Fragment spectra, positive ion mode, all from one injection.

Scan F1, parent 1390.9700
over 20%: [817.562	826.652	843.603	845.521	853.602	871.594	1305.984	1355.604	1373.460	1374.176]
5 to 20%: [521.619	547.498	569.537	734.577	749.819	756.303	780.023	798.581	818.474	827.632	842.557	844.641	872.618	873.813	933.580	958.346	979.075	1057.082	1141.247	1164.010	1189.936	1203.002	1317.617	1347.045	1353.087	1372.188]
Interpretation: Tentative composition C75H142NO17P2+. This ion alone may not settle the call. Much of the strong signal is not assigned to this ion. RT = 65.2 min

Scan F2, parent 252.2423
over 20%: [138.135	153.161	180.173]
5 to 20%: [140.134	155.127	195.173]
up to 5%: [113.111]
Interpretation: Ion C15H30N3+, likely [M+H]+ of C15H29N3; structure open. A better scan would help confirm this. RT = 65.4 min.
Peak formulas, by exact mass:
180.173 = C12H22N+ (loss of C3H8N2)

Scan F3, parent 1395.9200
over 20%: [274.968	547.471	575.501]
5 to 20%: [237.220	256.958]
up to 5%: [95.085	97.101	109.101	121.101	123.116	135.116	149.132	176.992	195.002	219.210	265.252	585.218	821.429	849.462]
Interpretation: Ion C75H138NaO17P2+, likely [M+Na]+ of C75H138O17P2; structure open. Class: Glycerophospholipids. RT = 65.3 min.
Peak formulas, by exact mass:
274.968 = C3H10NaO9P2+
256.958 = C3H8NaO8P2+
237.220 = C16H29O+
135.116 = C10H15+
121.101 = C9H13+
95.085 = C7H11+

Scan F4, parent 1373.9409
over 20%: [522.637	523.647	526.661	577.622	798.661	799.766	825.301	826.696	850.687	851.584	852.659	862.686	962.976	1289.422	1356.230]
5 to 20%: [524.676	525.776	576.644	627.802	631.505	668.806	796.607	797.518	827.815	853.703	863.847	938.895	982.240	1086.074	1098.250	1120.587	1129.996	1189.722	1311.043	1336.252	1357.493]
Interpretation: Tentative composition C75H139O17P2+. This ion alone may not settle the call. Much of the strong signal is not assigned to this ion. RT = 65.3 min

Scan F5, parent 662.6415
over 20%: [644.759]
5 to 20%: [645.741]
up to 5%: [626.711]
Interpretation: Composition C43H84NO3+; not identified further. A better scan would help confirm this. Much of the strong signal is not assigned to this ion. RT = 65.3 min

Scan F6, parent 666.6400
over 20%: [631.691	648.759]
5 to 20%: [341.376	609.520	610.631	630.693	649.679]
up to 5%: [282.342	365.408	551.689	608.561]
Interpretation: Reads as inorganic or metal-containing ion. RT = 65.2 min

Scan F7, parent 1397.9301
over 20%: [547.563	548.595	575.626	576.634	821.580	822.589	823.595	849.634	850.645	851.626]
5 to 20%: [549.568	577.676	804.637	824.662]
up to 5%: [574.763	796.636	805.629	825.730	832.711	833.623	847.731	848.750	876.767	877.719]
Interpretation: Tentative composition C75H138NaO17P2+. What was isolated is the M+2 isotope of that ion. RT = 65.4 min

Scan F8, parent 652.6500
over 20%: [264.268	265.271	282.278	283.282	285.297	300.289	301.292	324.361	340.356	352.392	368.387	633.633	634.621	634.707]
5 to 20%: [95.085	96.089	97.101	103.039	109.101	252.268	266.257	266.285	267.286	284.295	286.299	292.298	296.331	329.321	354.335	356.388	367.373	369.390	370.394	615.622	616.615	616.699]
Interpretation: Low-mass fragments fit 109.101 C8H13+, 103.039 C4H7O3+, 97.101 C7H13+, 95.085 C7H11+. RT = 65.1 min

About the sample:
Organism: Homo sapiens
Instrument: LTQ Orbitrap Velos
This injection: treatment: mock infection; method: lipidomics, positive mode, LTQ Orbitrap Velos, HSS T3 column; extract: MPLEx chloroform/methanol, organic phase; time: 12 h; material: primary human airway epithelial cells
Study: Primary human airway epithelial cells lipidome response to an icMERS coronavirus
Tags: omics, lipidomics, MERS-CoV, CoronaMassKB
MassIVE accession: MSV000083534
